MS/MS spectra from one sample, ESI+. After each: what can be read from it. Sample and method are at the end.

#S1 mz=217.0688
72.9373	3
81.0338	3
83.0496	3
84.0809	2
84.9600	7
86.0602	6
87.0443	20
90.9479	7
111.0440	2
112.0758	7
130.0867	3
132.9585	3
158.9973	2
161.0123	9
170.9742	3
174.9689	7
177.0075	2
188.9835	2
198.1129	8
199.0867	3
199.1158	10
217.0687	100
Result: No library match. Formula: undetermined. Small ions: 112.0758 C6H10NO+, 111.0440 C6H7O2+, 87.0443 C4H7O2+, 86.0602 C4H8NO+, 81.0338 C5H5O+. Retention 0.7 min.

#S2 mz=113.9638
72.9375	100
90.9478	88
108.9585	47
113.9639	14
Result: Likely iron adduct ion: FeC2H4NO+. Estimated probability 0.97. Retention 0.7 min.

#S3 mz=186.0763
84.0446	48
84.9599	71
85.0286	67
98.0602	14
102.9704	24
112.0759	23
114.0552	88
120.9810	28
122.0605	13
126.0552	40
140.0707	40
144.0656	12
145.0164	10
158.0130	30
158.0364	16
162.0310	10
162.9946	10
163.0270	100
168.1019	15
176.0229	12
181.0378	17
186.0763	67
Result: Composition C8H12NO4+; not identified further. Estimated probability 0.97. Retention 0.8 min.
Assigned peaks: m/z 84.0446 C4H6NO+ (loss of C4H6O3); m/z 85.0286 C4H5O2+ (loss of C4H7NO2); m/z 98.0602 C5H8NO+ (loss of C3H4O3); m/z 112.0759 C6H10NO+ (loss of C2H2O3); m/z 114.0552 C5H8NO2+ (loss of C3H4O2); m/z 122.0605 C7H8NO+ (loss of CH2O2 + H2O); m/z 126.0552 C6H8NO2+ (loss of C2H4O2); m/z 140.0707 C7H10NO2+ (loss of CH2O2); m/z 144.0656 C6H10NO3+ (loss of C2H2O); m/z 186.0763 C8H12NO4+ precursor

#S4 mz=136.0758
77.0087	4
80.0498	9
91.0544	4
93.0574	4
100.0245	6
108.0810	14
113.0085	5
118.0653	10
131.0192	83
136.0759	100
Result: Composition C8H10NO+; not identified further. Retention 0.8 min.

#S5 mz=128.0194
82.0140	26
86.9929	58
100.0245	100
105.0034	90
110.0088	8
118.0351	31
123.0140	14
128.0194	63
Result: Likely magnesium adduct ion: MgC3H6NO3+. Estimated probability 0.73. Retention 0.8 min.

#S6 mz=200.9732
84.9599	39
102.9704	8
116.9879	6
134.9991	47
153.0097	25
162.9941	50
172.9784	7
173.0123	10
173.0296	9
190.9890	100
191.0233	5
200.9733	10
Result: Likely calcium adduct ion: CaC8H3NO3+. Estimated probability 0.93. Retention 0.8 min.

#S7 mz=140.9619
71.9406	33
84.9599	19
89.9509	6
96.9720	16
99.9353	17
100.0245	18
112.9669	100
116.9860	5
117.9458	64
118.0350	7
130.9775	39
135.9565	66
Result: Reads as inorganic or metal-containing ion. Estimated probability 0.80. Retention 0.8 min.

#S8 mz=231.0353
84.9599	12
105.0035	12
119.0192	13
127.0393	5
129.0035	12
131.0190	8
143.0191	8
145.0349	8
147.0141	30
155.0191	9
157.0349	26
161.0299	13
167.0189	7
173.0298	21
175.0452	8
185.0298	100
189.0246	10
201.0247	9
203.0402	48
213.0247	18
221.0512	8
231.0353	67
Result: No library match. Formula: undetermined. Precursor loses H2O to 213.0247, CO to 203.0402, CH2O2 to 185.0298, C2H2O3 to 157.0349. Retention 0.8 min.

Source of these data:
Species: Solanum lycopersicum
MS platform: Q Exactive
Material: Placenta
Extract: methanol-water (1:1)
Method: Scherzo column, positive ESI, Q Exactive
Data set: Tomato Endophyte Positive Mode
